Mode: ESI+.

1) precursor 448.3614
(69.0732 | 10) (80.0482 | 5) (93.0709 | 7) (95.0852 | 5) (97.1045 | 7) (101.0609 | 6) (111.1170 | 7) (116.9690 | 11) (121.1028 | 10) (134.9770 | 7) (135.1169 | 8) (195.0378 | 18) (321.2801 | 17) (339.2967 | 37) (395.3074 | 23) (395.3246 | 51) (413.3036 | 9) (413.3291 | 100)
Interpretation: Ion formula probably C24H50NO6+. A better scan would help confirm this. It comes off at 8.2 min.

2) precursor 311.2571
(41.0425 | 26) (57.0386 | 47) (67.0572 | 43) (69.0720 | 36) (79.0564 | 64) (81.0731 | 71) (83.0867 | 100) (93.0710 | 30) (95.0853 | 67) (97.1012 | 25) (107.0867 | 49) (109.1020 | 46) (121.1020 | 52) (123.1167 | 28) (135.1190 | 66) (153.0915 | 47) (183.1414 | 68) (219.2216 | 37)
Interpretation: The ion is C19H35O3+. It comes off at 8.2 min.

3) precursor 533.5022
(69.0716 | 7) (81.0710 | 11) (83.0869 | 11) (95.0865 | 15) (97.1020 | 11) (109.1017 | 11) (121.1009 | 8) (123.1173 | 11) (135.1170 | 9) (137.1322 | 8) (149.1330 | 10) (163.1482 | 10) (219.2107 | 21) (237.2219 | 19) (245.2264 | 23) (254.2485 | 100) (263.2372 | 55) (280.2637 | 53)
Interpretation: Low-mass fragments fit 163.1482 C12H19+, 149.1330 C11H17+, 135.1170 C10H15+, 123.1173 C9H15+, 109.1017 C8H13+, 97.1020 C7H13+, 95.0865 C7H11+, 83.0869 C6H11+, 81.0710 C6H9+. Candidate ion formulas, none certain: C34H65N2O2+, score 0.50. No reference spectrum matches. It comes off at 8.3 min.

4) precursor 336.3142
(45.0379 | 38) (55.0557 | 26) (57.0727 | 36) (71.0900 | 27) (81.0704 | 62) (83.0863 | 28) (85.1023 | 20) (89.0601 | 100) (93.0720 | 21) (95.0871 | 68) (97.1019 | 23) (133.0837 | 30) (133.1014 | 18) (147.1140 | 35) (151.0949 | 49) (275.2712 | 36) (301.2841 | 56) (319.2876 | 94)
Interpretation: Ion formula probably C19H38N5+. A better scan would help confirm this. Much of the strong signal is not assigned to this ion. It comes off at 8.2 min.

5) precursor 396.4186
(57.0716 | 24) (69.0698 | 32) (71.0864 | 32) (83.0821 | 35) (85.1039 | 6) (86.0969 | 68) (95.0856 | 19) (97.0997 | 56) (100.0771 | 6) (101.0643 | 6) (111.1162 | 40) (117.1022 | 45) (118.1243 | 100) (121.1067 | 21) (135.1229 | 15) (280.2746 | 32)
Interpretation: Low-mass fragments fit 117.1022 C5H13N2O+, 111.1162 C8H15+, 100.0771 C5H10NO+, 95.0856 C7H11+, 86.0969 C5H12N+, 71.0864 C5H11+, 69.0698 C5H9+. Formula: undetermined. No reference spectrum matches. It comes off at 8.3 min.

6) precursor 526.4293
(45.0365 | 6) (45.0412 | 1) (73.0675 | 2) (87.0458 | 4) (89.0612 | 48) (133.0859 | 42) (151.0961 | 2) (177.1124 | 24) (221.1356 | 4) (221.1437 | 1) (239.1477 | 7)[C10H23O6+] (283.1737 | 3) (327.2011 | 100)[C14H31O8+ (C13H29N lost)] (509.3814 | 14) (509.4261 | 3)
Interpretation: C27H60NO8+; most likely C27H56O8 as [M+NH4]+. No structure assigned. Confidence 0.88. It comes off at 8.2 min.

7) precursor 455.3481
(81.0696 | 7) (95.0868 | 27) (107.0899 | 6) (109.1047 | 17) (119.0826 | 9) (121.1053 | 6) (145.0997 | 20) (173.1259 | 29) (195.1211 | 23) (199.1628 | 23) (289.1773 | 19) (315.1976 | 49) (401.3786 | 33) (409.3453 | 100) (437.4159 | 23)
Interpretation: Losses from the precursor: CH2O2 to 409.3453. Low-mass fragments fit 95.0868 C7H11+. Formula: undetermined. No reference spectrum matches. It comes off at 8.2 min.

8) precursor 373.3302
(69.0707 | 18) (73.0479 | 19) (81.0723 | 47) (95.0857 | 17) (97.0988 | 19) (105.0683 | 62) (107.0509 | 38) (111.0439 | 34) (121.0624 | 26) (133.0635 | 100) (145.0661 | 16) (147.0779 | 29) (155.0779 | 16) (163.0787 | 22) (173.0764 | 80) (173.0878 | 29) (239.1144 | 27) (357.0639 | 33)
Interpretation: Low-mass fragments fit 95.0857 C7H11+, 69.0707 C5H9+. Formula: undetermined. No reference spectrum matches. It comes off at 8.2 min.

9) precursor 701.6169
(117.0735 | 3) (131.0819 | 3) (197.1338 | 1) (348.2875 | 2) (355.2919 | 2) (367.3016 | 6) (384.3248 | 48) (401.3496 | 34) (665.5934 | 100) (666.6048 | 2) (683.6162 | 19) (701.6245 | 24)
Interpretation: Ion formula probably C44H81N2O4+. It comes off at 8.2 min.

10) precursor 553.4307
(107.0497 | 60)[C7H7O+] (121.0623 | 48) (133.0662 | 100)[C9H9O+] (134.0645 | 22) (135.1141 | 17) (145.0660 | 23)[C10H9O+] (147.0774 | 23) (148.0851 | 24) (163.0745 | 80)[C10H11O2+] (193.0839 | 20) (223.1387 | 29) (251.1111 | 23)[C10H19O7+] (252.1069 | 31) (276.2370 | 32) (300.2311 | 83) (300.2776 | 33) (517.3323 | 44) (535.3011 | 34)
Interpretation: Ion formula probably C29H61O9+. This ion alone may not settle the call. Confidence 0.60. It comes off at 8.2 min.

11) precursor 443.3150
(113.0230 | 40)[C5H5O3+] (119.0853 | 3) (133.1024 | 5)[C10H13+] (135.0440 | 4) (153.0542 | 7)[C8H9O3+] (167.0701 | 100)[C9H11O3+] (181.0864 | 5)[C10H13O3+] (195.1038 | 6) (209.1184 | 4) (223.1334 | 4)[C13H19O3+] (237.1498 | 4) (247.1310 | 5) (249.1484 | 3) (343.2272 | 8)[C22H31O3+ (C6H12O lost)] (357.2454 | 4)[C23H33O3+ (C5H10O lost)] (369.2357 | 4) (383.2496 | 6) (425.3060 | 96)[C28H41O3+ (H2O lost)]
Interpretation: Tentatively C=C1CCC2C(C)(CCC=C(C)C)C(O)CCC2(C)C1Cc1c(OC)oc(C)c(C)c1=O or a related isomer (C28H42O4, [M+H]+). Likely class: Prenol lipids. Confidence 0.51. It comes off at 8.3 min.
Ranked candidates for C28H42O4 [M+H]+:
C=C1CCC2C(C)(CCC=C(C)C)C(O)CCC2(C)C1Cc1c(OC)oc(C)c(C)c1=O (38%)
something else (62%)

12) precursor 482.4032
(45.0356 | 9) (81.0730 | 2) (89.0599 | 40) (133.0849 | 38) (177.1113 | 12) (195.1190 | 3) (209.0281 | 3) (220.1224 | 8) (235.1514 | 7) (237.1584 | 3) (239.1449 | 9) (263.2282 | 2) (283.1754 | 100)[C12H27O7+ (C13H29N lost)] (313.1259 | 2) (331.1488 | 3) (465.3724 | 6) (465.3991 | 4) (482.4033 | 8)[C25H56NO7+ precursor]
Interpretation: C25H56NO7+; most likely C25H52O7 as [M+NH4]+. No structure assigned. Likely class: Organooxygen compounds. Confidence 0.83. It comes off at 8.3 min.
Ranked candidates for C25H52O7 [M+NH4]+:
CCCCCCCCCCCCCOCCOCCOCCOCCOCCOCCO (12%)
CCCCCCCCCCCC(C)OCCOCCOCCOCCOCCOCCO (in silico) (7%)
something else (81%)

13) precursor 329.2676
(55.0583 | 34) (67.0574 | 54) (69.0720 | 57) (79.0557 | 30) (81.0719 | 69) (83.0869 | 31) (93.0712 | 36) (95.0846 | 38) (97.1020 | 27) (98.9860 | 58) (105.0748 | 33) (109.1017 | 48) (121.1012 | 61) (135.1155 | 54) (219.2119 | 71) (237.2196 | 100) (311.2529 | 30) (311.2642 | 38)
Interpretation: The ion is C19H37O4+. It comes off at 8.2 min.

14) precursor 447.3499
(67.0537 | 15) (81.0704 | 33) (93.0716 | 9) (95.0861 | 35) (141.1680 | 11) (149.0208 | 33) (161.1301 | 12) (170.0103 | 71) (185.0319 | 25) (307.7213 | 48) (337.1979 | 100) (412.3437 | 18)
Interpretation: Low-mass fragments fit 95.0861 C7H11+, 81.0704 C6H9+. Formula: undetermined. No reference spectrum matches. It comes off at 8.3 min.

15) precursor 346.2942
(55.0575 | 18) (67.0512 | 20) (71.0888 | 6) (79.0538 | 9)[C6H7+] (80.0503 | 10) (81.0719 | 35) (83.0865 | 24)[C6H11+] (93.0632 | 3) (93.0714 | 3) (95.0857 | 9)[C7H11+] (97.1005 | 35)[C7H13+] (111.1183 | 11)[C8H15+] (117.0662 | 15) (121.1009 | 27)[C9H13+] (135.1168 | 37)[C10H15+] (149.1301 | 9) (237.2217 | 57)[C16H29O+ (C3H11NO3 lost)] (311.2607 | 100)[C19H35O3+ (H2O + NH3 lost)]
Interpretation: C19H40NO4+; most likely C19H36O4 as [M+NH4]+. No structure assigned. Likely class: Glycerolipids. Confidence 0.96. It comes off at 8.3 min.

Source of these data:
Source given for the study: unidentified soil organisms
Mass spectrometer: TripleTOF 5600
Run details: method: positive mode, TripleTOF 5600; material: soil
Title: Nitrogen deposition soil samples
Accession: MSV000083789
